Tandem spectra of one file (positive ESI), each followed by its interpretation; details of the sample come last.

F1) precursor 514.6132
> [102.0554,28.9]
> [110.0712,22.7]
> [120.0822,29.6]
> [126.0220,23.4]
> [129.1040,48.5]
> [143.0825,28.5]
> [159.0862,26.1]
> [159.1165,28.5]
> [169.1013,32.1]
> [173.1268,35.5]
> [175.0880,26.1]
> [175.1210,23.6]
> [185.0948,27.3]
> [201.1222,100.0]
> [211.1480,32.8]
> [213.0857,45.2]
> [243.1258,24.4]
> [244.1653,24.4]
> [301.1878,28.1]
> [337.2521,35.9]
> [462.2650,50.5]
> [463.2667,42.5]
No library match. No confident formula. Fragments with one fitting formula: 169.1013 C13H13+, 159.1165 C12H15+, 102.0554 C4H8NO2+. Eluted at 4.5 min.

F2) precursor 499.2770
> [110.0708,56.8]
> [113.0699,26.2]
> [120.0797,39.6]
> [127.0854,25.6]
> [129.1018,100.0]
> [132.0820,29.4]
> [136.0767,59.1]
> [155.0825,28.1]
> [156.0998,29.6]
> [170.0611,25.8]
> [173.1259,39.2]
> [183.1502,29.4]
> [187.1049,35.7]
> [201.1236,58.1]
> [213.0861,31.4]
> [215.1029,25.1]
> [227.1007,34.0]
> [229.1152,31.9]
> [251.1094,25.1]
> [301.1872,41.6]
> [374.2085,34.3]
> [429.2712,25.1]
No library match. No confident formula. Fragments with one fitting formula: 136.0767 C8H10NO+. Possible markers: 136.0767 (tyrosine immonium). Eluted at 4.5 min.

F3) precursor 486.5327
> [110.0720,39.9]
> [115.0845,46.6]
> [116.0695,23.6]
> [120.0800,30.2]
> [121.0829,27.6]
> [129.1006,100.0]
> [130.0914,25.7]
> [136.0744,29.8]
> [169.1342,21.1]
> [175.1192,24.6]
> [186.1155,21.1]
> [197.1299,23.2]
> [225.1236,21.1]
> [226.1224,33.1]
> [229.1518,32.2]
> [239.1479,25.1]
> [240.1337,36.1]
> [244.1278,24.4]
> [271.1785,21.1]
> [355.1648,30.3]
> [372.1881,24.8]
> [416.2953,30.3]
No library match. No confident formula. Fragments with one fitting formula: 169.1342 C9H17N2O+, 116.0695 C5H10NO2+. Eluted at 4.6 min.

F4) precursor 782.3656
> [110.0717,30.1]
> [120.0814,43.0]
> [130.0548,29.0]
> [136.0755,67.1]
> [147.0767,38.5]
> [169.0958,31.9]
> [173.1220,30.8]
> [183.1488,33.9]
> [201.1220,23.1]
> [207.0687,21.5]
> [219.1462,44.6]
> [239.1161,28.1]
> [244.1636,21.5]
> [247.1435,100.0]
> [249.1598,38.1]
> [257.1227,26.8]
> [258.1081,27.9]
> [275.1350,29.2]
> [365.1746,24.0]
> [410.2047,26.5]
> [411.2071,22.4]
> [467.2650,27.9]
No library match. No confident formula. Fragments with one fitting formula: 120.0814 C8H10N+. Possible markers: 120.0814 (phenylalanine immonium). Eluted at 4.4 min.

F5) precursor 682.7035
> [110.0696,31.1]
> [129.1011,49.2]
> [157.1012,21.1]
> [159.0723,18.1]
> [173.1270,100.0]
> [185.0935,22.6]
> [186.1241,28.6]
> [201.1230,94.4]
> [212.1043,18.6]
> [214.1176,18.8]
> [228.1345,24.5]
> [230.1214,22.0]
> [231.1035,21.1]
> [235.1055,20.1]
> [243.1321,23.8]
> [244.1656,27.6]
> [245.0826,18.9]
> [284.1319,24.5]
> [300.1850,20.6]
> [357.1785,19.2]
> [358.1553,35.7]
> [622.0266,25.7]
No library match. No confident formula. Fragments with one fitting formula: 157.1012 C12H13+. Eluted at 4.5 min.

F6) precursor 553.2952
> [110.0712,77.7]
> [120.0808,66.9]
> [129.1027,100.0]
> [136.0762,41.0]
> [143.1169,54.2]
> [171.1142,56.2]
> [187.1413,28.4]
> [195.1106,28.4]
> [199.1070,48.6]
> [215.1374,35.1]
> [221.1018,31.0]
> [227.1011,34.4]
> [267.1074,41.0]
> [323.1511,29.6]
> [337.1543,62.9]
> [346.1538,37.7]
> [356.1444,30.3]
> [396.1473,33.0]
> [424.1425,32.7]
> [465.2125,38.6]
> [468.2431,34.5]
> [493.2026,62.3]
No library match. No confident formula. Fragments with one fitting formula: 136.0762 C8H10NO+, 120.0808 C8H10N+. Possible markers: 136.0762 (tyrosine immonium), 120.0808 (phenylalanine immonium). Eluted at 3.9 min.

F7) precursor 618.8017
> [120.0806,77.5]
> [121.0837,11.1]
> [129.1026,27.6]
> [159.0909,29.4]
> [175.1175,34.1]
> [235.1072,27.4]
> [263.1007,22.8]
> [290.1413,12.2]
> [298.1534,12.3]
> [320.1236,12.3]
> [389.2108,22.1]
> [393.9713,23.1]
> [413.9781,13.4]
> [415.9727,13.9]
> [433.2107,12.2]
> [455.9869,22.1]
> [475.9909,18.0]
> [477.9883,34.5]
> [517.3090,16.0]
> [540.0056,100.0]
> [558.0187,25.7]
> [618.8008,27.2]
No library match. No confident formula. Fragments with one fitting formula: 159.0909 C10H11N2+, 120.0806 C8H10N+. Possible markers: 159.0909 (tryptophan immonium), 120.0806 (phenylalanine immonium). Eluted at 4.2 min.

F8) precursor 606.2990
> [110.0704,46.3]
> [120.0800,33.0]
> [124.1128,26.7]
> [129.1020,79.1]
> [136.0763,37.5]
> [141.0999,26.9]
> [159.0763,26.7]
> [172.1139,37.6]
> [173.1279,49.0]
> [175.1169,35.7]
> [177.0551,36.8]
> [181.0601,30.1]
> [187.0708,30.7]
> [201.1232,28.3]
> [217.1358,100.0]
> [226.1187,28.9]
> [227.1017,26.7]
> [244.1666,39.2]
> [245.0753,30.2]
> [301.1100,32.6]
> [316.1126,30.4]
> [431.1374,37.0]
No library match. No confident formula. Fragments with one fitting formula: 136.0763 C8H10NO+, 124.1128 C8H14N+. Possible markers: 136.0763 (tyrosine immonium). Eluted at 4.2 min.

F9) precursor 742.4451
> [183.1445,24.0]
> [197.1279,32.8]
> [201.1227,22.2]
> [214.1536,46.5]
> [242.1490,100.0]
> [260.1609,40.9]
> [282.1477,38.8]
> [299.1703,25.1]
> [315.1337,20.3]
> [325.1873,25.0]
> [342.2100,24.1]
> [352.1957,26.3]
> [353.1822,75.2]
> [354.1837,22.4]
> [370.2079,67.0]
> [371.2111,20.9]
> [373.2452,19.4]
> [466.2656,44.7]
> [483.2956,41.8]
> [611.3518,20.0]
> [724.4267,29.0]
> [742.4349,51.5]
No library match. No confident formula. Eluted at 4.6 min.

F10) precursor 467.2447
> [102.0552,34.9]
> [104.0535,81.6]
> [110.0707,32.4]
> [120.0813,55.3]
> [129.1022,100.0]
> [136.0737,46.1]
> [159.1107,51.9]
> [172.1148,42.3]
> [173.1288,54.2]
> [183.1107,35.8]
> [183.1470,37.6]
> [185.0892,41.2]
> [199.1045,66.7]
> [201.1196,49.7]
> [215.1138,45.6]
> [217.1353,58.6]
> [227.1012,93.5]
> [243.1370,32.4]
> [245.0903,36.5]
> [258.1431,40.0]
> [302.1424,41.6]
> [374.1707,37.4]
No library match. No confident formula. Fragments with one fitting formula: 120.0813 C8H10N+, 102.0552 C4H8NO2+. Possible markers: 120.0813 (phenylalanine immonium). Eluted at 4.3 min.

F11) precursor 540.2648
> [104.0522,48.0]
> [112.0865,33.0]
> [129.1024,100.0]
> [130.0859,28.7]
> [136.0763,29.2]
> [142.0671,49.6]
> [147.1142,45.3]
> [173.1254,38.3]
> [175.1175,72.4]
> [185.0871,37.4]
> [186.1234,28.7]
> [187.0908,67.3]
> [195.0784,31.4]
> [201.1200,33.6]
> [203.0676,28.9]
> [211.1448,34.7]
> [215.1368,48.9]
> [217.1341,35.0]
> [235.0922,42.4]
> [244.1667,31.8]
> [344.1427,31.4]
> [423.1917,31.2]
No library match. No confident formula. Fragments with one fitting formula: 136.0763 C8H10NO+. Possible markers: 136.0763 (tyrosine immonium). Eluted at 4.3 min.

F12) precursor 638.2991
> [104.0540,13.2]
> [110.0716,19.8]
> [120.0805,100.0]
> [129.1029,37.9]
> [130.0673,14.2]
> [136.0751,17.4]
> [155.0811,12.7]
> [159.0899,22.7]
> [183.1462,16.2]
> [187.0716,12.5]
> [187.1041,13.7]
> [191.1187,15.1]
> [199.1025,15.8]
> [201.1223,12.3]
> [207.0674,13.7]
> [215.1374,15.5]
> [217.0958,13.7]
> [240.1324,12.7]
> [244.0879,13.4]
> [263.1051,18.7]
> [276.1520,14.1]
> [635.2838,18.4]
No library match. No confident formula. Fragments with one fitting formula: 120.0805 C8H10N+. Possible markers: 120.0805 (phenylalanine immonium). Eluted at 4.5 min.

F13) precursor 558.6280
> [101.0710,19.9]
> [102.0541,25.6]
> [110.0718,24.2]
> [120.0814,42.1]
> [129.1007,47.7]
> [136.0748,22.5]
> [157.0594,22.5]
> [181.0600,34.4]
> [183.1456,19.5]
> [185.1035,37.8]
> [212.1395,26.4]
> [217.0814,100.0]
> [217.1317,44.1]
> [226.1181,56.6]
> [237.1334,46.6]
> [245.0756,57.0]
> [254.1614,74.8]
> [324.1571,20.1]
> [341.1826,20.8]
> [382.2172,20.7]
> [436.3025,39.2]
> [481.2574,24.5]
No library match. No confident formula. Fragments with one fitting formula: 120.0814 C8H10N+, 102.0541 C4H8NO2+, 101.0710 C4H9N2O+. Possible markers: 120.0814 (phenylalanine immonium). Eluted at 3.9 min.

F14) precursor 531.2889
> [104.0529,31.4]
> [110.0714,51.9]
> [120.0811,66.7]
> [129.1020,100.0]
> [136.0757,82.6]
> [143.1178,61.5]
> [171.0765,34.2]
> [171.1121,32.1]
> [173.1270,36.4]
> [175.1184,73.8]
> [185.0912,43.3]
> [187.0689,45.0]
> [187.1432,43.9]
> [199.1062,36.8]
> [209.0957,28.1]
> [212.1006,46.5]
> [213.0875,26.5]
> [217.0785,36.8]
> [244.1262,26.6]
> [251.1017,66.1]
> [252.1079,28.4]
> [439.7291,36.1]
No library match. No confident formula. Fragments with one fitting formula: 120.0811 C8H10N+. Possible markers: 120.0811 (phenylalanine immonium). Eluted at 3.7 min.

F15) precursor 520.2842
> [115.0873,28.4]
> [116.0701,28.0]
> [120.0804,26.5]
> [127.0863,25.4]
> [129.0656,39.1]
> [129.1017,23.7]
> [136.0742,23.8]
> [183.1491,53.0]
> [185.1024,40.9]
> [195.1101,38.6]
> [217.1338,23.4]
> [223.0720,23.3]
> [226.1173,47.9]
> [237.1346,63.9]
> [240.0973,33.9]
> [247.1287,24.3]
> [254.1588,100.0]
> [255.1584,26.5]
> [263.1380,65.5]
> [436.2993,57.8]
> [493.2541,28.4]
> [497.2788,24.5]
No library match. Ranked ion formulas (unconfirmed): C23H42N3O10+ (score 0.12, explains 83%). Fragments with one fitting formula: 120.0804 C8H10N+, 116.0701 C5H10NO2+, 115.0873 C5H11N2O+. Possible markers: 120.0804 (phenylalanine immonium). Eluted at 3.8 min.

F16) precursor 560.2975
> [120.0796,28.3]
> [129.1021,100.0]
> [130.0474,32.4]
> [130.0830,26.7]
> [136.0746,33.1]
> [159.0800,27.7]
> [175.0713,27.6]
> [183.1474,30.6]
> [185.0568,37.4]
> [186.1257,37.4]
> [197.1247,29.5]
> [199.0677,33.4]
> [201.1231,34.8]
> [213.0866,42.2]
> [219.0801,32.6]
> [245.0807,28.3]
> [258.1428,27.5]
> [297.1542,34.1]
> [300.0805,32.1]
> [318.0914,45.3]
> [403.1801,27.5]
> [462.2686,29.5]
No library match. No confident formula. Eluted at 4.1 min.

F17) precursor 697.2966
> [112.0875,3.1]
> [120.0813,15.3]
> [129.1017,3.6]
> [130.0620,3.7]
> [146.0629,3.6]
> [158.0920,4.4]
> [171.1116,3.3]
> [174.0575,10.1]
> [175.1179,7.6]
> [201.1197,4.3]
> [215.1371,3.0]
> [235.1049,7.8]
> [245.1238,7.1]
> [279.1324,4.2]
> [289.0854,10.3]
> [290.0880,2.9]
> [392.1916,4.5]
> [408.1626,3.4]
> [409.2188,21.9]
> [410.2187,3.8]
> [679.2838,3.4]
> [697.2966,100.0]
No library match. Ranked ion formulas (unconfirmed): C40H40F3N4O4+ (score 0.19, explains 96%). Losses from the precursor: H2O to 679.2838. Fragments with one fitting formula: 120.0813 C8H10N+. Possible markers: 120.0813 (phenylalanine immonium). Eluted at 3.6 min.

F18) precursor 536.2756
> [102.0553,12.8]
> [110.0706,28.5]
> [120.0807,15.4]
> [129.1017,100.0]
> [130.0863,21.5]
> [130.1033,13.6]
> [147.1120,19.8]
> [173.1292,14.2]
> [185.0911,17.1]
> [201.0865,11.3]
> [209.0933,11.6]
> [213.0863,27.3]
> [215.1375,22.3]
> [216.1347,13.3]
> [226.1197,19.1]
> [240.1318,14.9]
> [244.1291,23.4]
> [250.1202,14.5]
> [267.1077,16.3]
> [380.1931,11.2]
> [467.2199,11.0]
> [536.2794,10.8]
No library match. No confident formula. Fragments with one fitting formula: 147.1120 C6H15N2O2+, 120.0807 C8H10N+, 102.0553 C4H8NO2+. Possible markers: 120.0807 (phenylalanine immonium). Eluted at 3.9 min.

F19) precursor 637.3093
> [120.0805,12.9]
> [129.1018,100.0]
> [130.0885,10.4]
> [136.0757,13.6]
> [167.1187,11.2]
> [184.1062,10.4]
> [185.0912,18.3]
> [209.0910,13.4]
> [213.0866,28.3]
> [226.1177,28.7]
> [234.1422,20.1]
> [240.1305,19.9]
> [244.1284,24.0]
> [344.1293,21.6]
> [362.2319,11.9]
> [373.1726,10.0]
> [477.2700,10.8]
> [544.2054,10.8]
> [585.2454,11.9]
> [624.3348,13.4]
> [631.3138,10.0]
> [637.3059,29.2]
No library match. No confident formula. Fragments with one fitting formula: 167.1187 C9H15N2O+, 120.0805 C8H10N+. Eluted at 3.8 min.

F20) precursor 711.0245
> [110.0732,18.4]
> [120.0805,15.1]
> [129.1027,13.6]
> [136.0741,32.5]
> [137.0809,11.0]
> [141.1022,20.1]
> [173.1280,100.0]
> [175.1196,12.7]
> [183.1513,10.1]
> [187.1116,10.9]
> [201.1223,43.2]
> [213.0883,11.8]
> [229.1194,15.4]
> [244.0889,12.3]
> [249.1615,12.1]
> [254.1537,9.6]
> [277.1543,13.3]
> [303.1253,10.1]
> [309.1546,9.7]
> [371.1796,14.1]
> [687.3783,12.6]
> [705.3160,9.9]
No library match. No confident formula. Fragments with one fitting formula: 120.0805 C8H10N+. Possible markers: 120.0805 (phenylalanine immonium). Eluted at 4.6 min.

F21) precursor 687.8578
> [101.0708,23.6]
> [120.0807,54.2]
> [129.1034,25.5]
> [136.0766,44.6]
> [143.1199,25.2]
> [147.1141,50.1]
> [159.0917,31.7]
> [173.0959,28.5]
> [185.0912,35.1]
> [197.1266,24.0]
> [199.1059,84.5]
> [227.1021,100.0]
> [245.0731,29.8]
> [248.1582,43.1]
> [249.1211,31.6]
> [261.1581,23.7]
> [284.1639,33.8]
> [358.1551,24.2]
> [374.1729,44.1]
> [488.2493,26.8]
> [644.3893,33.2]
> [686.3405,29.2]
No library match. No confident formula. Fragments with one fitting formula: 136.0766 C8H10NO+, 120.0807 C8H10N+, 101.0708 C4H9N2O+. Possible markers: 136.0766 (tyrosine immonium), 120.0807 (phenylalanine immonium). Eluted at 4.5 min.

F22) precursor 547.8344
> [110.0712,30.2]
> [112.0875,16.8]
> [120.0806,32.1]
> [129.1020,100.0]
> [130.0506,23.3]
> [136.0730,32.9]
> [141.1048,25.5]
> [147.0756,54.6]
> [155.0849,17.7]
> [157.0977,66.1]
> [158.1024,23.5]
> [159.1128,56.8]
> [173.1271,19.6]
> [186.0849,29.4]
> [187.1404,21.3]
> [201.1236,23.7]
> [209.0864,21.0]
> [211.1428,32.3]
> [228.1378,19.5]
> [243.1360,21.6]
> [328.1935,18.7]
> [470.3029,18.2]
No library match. No confident formula. Fragments with one fitting formula: 155.0849 C12H11+, 147.0756 C5H11N2O3+, 120.0806 C8H10N+. Possible markers: 120.0806 (phenylalanine immonium). Eluted at 4.5 min.

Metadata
Species: Mus musculus
MS platform: maXis
Preparation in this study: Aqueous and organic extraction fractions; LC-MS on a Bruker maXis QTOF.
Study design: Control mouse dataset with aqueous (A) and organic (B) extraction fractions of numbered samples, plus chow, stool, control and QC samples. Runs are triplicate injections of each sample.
Extract: aqueous
Title: Mouse dataset
